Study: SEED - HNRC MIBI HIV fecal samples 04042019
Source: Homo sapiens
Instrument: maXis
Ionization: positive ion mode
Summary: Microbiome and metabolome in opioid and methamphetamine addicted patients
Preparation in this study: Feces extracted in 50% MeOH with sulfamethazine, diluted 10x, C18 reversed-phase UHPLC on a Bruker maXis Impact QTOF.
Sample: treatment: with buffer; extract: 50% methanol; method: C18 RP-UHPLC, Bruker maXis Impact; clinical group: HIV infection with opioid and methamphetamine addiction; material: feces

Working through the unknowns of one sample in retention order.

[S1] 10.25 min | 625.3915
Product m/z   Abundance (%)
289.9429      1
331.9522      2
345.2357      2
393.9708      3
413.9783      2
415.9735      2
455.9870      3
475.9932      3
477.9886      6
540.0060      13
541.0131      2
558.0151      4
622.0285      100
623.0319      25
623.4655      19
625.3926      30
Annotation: Best ion formula, uncertain: C34H57O10+. This spectrum alone may not be enough to confirm it. Much of the strong signal is not assigned to this ion.

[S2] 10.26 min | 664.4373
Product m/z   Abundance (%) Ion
109.1014      18            C8H13+
120.0437      37            C7H6NO+
133.1006      16            C10H13+
138.0542      53            C7H8NO2+
173.1323      13            C13H17+
189.1638      29            C14H21+
199.1477      14            C15H19+
201.1631      21            C15H21+
203.1773      22
213.1625      21            C16H21+
215.1792      21            C16H23+
227.1793      20            C17H23+
267.2090      14            C20H27+
295.2406      37            C22H31+
309.2582      14            C23H33+
345.2373      20
405.3509      100           C30H45+
406.3537      33
527.3887      46            C37H51O2+
528.3904      17
542.4019      13
627.4943      21
Annotation: Ion C44H58NO4+, likely [M+H]+ of C44H57NO4; structure open. Confidence 0.90.
Candidates, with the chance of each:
- Zucchini factor B, CC1(COC(=O)c2ccccc2)CCC2(C)CCC3(C)C4=CCC5C(C)(CCC(OC(=O)c6ccc(N)cc6)C5(C)C)C4=CCC3(C)C2C1 as [M+H]+, p=0.50
- 7-Epizucchini factor A, CC1(COC(=O)c2ccccc2)CCC2(C)CCC3(C)C4=C(CCC3(C)C2C1)C1(C)CCC(OC(=O)c2ccc(N)cc2)C(C)(C)C1CC4O as [M+H-H2O]+, p=0.05
- other, p=0.45

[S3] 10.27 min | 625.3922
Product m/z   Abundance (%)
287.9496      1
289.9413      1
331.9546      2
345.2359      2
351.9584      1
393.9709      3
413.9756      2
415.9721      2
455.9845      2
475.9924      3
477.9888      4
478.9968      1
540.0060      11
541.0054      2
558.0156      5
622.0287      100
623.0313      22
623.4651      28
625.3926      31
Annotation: Best ion formula, uncertain: C32H58NaO10+. This ion alone may not settle the call. Much of the strong signal is not assigned to this ion.

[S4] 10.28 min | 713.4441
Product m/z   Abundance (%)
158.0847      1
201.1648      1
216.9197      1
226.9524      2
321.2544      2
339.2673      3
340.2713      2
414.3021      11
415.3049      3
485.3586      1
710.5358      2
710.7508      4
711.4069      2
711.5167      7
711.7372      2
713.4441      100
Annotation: Best ion formula, uncertain: C36H66NaO12+. This ion alone may not settle the call.

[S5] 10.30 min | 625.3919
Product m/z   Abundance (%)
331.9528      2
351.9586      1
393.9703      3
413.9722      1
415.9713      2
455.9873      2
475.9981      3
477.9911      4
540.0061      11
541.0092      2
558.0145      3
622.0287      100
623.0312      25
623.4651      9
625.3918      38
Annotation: Best ion formula, uncertain: C32H58NaO10+. This ion alone may not settle the call. Much of the strong signal is not assigned to this ion.

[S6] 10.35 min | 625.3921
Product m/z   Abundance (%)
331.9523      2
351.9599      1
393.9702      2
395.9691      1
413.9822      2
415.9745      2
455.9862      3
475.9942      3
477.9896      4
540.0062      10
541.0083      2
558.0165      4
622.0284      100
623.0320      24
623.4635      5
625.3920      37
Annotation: Best ion formula, uncertain: C32H58NaO10+. This ion alone may not settle the call. Much of the strong signal is not assigned to this ion.

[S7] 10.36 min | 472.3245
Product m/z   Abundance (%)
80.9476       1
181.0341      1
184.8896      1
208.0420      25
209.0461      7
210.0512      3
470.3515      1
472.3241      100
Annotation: Ranked ion formulas (unconfirmed): C23H47NNaO7+ (score 0.14, explains 78%). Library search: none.

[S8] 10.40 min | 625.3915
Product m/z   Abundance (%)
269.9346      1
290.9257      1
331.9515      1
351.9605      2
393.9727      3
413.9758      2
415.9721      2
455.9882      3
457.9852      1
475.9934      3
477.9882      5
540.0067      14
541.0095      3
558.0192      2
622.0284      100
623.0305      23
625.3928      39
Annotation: Ion formula C32H58NaO10+; adduct and structure open. This ion alone may not settle the call. Much of the strong signal is not assigned to this ion.

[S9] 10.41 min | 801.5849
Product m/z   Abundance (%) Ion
309.2788      1             C20H37O2+
310.2834      1
801.5848      100           C46H82NaO9+ precursor
Annotation: Ion C46H82NaO9+, likely [M+Na]+ of C46H82O9; structure open. This ion alone may not settle the call. Confidence 0.73.

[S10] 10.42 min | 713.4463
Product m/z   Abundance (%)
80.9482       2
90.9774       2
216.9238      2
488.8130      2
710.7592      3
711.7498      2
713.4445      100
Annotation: Best ion formula, uncertain: C36H66NaO12+. This ion alone may not settle the call.

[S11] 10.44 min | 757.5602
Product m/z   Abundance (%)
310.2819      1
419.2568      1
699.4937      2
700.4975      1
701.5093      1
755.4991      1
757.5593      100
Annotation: Best ion formula, uncertain: C44H78NaO8+. This ion alone may not settle the call.

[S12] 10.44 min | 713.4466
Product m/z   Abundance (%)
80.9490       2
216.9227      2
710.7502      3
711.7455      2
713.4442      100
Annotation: Best ion formula, uncertain: C36H66NaO12+. This ion alone may not settle the call.

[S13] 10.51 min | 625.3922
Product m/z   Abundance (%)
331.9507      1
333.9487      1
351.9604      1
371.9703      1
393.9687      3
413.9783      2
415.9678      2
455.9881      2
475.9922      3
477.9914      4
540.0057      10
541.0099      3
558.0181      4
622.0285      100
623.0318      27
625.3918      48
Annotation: Ion formula C32H58NaO10+; adduct and structure open. This ion alone may not settle the call. Much of the strong signal is not assigned to this ion.

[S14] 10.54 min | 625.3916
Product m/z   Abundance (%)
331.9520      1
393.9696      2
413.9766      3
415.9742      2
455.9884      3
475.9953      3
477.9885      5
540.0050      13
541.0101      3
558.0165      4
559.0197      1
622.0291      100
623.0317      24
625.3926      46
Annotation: Best ion formula, uncertain: C32H58NaO10+. This ion alone may not settle the call. Much of the strong signal is not assigned to this ion.

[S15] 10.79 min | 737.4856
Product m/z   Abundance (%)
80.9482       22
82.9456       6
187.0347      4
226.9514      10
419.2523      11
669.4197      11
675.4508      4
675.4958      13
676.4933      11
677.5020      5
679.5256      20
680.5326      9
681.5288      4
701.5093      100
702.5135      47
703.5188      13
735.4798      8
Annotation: Losses from the precursor: HCl to 701.5093, C5H8 to 669.4197. No formula scored well. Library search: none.
